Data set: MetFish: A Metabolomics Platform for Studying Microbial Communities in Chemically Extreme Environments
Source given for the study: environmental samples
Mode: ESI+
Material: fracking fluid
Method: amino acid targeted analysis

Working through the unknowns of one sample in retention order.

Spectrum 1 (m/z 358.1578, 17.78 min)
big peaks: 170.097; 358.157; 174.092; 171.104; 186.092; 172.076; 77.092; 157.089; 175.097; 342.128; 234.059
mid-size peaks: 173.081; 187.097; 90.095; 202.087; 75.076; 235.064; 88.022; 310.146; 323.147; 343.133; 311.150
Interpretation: [M+Na]+ of C17H25N3O2S, probably Dansylcadaverine, CN(C)c1cccc2c(S(=O)(=O)NCCCCCN)cccc12. Another ion of the same compound would help confirm this.

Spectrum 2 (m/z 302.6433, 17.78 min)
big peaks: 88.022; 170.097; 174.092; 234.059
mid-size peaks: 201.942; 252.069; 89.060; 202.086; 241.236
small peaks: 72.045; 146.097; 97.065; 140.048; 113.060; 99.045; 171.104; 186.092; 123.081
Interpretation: Low-mass fragments fit 99.045 C5H7O2+, 97.065 C6H9O+, 89.060 C4H9O2+, 72.045 C3H6NO+. Often a marker: 89.060 (polyethylene glycol unit); isomers are possible.

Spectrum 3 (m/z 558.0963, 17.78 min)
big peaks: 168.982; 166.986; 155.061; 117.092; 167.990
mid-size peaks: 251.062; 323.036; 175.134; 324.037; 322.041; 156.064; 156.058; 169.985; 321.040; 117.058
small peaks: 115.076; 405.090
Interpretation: Low-mass fragments fit 117.092 C6H13O2+, 115.076 C6H11O2+.
